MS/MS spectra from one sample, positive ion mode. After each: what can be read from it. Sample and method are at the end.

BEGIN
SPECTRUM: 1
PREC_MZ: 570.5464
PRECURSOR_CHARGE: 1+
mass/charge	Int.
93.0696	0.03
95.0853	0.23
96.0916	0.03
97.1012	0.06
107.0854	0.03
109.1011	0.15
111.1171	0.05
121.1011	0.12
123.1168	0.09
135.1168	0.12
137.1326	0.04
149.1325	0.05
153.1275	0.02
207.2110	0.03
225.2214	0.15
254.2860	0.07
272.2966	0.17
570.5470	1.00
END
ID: By mass alone: 153.1275 C10H17O+, 149.1325 C11H17+, 137.1326 C10H17+, 135.1168 C10H15+, 123.1168 C9H15+, 121.1011 C9H13+, 111.1171 C8H15+, 109.1011 C8H13+, 107.0854 C8H11+, 97.1012 C7H13+, 95.0853 C7H11+, 93.0696 C7H9+. No formula scored well. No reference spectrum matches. tR 16.1 min.

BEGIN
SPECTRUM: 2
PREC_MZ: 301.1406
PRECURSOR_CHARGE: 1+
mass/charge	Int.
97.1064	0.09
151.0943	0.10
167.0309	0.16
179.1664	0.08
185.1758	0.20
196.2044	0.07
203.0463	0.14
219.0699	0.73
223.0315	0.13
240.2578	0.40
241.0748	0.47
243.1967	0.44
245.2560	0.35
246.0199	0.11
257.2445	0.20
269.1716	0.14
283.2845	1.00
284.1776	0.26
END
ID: Best ion formula, uncertain: C16H22NaO4+. A better scan would help confirm this. Some main peaks are unassigned, so the spectrum may be mixed. tR 14.4 min.

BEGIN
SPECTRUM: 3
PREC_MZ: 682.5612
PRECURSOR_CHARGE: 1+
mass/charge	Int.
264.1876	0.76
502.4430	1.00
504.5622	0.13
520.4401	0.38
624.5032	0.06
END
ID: The ion is C40H76NO7+. A better scan would help confirm this. tR 14.4 min.

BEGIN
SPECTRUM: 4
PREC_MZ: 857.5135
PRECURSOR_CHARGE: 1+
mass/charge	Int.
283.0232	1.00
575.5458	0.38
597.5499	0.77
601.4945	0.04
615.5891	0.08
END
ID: C43H79NaO13P+; most likely C43H79O13P as [M+Na]+. No structure assigned. Class: Glycerophospholipids. A better scan would help confirm this. Estimated probability 0.92. tR 15.5 min.

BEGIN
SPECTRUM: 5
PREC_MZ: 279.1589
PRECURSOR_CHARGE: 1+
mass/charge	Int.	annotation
149.0233	1.00	C8H5O3+
END
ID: C16H23O4+; most likely C16H22O4 as [M+H]+. No structure assigned. Class: Benzene and substituted derivatives. Estimated probability 0.98. tR 15.6 min.
Chance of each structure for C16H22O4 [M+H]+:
  Dibutyl phthalate, CCCCOC(=O)c1ccccc1C(=O)OCCCC, p=30%
  Diisobutyl phthalate, CC(C)COC(=O)c1ccccc1C(=O)OCC(C)C, p=11%
  MEHP, CCCCC(CC)COC(=O)c1ccccc1C(=O)O, p=7%
  Octyl hydrogen phthalate, CCCCCCCCOC(=O)c1ccccc1C(=O)O, p=5%
  other, p=47%

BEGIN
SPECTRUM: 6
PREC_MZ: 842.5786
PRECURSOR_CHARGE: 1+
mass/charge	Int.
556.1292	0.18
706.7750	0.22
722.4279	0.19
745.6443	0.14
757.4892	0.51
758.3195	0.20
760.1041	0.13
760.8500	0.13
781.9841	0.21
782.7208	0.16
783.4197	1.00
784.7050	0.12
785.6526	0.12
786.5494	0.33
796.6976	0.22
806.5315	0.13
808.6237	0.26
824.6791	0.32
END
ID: Best ion formula, uncertain: C50H76N5O6+. Another ion of the same compound would help confirm this. tR 14.6 min.

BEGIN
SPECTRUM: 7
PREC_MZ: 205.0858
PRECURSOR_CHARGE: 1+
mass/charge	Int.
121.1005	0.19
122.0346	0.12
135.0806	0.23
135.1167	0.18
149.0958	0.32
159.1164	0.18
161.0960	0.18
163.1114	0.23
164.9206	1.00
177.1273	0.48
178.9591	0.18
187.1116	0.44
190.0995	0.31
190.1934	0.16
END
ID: Best ion formula, uncertain: C12H13O3+. A better scan would help confirm this. tR 15.9 min.

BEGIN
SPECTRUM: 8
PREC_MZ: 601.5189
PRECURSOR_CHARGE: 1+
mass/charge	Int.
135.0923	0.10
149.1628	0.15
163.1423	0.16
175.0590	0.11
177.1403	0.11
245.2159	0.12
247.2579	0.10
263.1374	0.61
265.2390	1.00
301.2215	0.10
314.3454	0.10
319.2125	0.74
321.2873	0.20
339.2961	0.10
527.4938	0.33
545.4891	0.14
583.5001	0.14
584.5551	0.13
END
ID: Best ion formula, uncertain: C39H69O4+. A better scan would help confirm this. Some main peaks are unassigned, so the spectrum may be mixed. tR 15.7 min.

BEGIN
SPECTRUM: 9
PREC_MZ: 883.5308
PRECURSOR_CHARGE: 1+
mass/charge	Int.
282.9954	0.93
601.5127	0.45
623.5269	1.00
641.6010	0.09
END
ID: Best ion formula, uncertain: C47H80O13P+. A better scan would help confirm this. tR 15.6 min.

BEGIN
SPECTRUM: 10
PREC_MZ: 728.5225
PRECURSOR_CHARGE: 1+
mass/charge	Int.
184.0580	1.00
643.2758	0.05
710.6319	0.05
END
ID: Best ion formula, uncertain: C40H75NO8P+. A better scan would help confirm this. tR 15.6 min.

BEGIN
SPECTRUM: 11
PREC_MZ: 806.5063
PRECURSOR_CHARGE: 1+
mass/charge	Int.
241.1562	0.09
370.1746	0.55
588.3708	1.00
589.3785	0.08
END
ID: Best ion formula, uncertain: C48H69N3NaO6+. A better scan would help confirm this. tR 14.4 min.

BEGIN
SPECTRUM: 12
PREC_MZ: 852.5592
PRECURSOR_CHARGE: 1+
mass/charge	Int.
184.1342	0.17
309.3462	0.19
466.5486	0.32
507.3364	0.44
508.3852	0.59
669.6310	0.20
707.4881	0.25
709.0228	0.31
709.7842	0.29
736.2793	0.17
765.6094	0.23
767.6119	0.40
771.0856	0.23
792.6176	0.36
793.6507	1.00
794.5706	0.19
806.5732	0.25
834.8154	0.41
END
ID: Best ion formula, uncertain: C43H83NO13P+. Another ion of the same compound would help confirm this. Some main peaks are unassigned, so the spectrum may be mixed. tR 15.3 min.

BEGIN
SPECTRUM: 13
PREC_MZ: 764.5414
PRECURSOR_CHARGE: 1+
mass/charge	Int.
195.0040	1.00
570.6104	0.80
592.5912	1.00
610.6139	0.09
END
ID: Best ion formula, uncertain: C40H79NO10P+. A better scan would help confirm this. tR 16.2 min.

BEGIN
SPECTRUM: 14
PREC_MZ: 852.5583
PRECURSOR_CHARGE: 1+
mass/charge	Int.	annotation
282.9998	1.00
570.5349	0.35
592.5242	0.36
610.4803	0.09	C37H65NNaO4+
END
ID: Best ion formula, uncertain: C48H79NNaO10+. Another ion of the same compound would help confirm this. Estimated probability 0.75. tR 15.7 min.

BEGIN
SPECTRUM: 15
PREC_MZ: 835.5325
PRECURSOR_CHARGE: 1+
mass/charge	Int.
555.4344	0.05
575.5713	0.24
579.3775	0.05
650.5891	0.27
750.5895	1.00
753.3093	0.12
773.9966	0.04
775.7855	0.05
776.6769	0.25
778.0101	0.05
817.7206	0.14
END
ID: Best ion formula, uncertain: C43H80O13P+. Another ion of the same compound would help confirm this. Some main peaks are unassigned, so the spectrum may be mixed. tR 15.4 min.

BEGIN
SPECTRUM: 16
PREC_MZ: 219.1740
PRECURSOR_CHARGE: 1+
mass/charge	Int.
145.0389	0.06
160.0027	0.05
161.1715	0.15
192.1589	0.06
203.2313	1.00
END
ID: Best ion formula, uncertain: C15H23O+. A better scan would help confirm this. Some main peaks are unassigned, so the spectrum may be mixed. tR 14.5 min.

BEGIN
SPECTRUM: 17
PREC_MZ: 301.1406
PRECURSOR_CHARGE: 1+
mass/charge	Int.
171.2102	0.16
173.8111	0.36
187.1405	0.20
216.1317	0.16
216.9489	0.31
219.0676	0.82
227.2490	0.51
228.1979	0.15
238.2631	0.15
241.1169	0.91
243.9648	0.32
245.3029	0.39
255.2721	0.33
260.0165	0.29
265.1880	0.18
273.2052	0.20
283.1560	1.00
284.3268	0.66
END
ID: The ion is C16H22NaO4+. Another ion of the same compound would help confirm this. Some main peaks are unassigned, so the spectrum may be mixed. tR 14.8 min.

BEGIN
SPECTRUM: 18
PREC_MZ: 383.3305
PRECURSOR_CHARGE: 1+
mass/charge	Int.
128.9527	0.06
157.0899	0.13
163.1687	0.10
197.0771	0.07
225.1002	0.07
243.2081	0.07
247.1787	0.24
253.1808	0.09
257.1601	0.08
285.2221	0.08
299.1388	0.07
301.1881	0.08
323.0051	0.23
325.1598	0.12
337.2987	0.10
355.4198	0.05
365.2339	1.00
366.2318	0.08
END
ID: Best ion formula, uncertain: C27H43O+. A better scan would help confirm this. Some main peaks are unassigned, so the spectrum may be mixed. tR 15.0 min.

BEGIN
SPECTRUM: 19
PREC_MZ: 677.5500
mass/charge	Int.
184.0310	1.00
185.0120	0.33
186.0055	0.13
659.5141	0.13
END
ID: Likely inorganic or metal-containing ion. A better scan would help confirm this. Estimated probability 0.78. tR 16.0 min.

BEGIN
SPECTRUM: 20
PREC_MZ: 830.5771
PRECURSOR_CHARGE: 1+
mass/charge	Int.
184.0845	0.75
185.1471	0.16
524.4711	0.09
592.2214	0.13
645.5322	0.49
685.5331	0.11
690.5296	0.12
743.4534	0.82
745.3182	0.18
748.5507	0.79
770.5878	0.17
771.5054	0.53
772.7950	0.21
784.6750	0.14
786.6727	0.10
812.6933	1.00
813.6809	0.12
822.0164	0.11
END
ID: Best ion formula, uncertain: C48H80NO10+. Another ion of the same compound would help confirm this. tR 15.9 min.

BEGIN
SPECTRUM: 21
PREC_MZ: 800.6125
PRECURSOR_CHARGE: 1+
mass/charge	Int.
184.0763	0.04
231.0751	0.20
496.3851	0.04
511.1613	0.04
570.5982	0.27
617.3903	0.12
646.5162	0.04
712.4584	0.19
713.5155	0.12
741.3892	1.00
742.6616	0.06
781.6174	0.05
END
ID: Best ion formula, uncertain: C45H87NO8P+. A better scan would help confirm this. Some main peaks are unassigned, so the spectrum may be mixed. tR 16.1 min.

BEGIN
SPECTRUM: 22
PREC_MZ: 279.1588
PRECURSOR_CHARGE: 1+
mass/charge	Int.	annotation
149.0233	1.00	C8H5O3+
220.9725	0.04
END
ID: C16H23O4+; most likely C16H22O4 as [M+H]+. No structure assigned. Class: Benzene and substituted derivatives. A better scan would help confirm this. Estimated probability 0.89. tR 14.8 min.
Chance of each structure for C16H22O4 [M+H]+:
  Dibutyl phthalate, CCCCOC(=O)c1ccccc1C(=O)OCCCC, p=29%
  Octyl hydrogen phthalate, CCCCCCCCOC(=O)c1ccccc1C(=O)O, p=5%
  Diisobutyl phthalate, CC(C)COC(=O)c1ccccc1C(=O)OCC(C)C, p=5%
  other, p=61%

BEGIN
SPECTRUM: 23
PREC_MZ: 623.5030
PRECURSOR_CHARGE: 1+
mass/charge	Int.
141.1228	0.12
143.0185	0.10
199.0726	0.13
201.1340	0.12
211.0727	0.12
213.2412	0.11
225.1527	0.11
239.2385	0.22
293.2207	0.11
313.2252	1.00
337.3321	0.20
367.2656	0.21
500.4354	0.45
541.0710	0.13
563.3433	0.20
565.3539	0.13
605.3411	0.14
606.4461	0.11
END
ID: The ion is C41H67O4+. A better scan would help confirm this. Some main peaks are unassigned, so the spectrum may be mixed. tR 14.7 min.

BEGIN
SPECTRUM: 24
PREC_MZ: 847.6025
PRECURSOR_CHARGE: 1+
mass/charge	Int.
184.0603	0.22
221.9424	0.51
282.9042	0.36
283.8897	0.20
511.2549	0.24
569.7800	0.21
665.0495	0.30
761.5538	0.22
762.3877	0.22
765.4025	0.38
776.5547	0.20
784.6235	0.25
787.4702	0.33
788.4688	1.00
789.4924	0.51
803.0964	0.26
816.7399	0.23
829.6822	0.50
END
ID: Best ion formula, uncertain: C48H83N2O10+. A better scan would help confirm this. Some main peaks are unassigned, so the spectrum may be mixed. tR 15.8 min.

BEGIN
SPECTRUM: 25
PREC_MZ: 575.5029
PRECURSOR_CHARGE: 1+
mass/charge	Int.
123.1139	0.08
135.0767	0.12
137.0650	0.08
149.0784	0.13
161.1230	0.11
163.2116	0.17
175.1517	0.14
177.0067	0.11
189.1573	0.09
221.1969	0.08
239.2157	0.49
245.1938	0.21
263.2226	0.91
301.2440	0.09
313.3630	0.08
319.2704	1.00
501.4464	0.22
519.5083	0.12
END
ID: The ion is C37H67O4+. A better scan would help confirm this. tR 15.3 min.

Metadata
Source: Homo sapiens
Instrument: LTQ Velos ETD
Preparation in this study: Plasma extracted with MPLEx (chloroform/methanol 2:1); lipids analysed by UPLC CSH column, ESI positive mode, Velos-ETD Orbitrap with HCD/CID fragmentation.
Method: LC-MS/MS lipidomics, positive mode
Material: blood plasma
Clinical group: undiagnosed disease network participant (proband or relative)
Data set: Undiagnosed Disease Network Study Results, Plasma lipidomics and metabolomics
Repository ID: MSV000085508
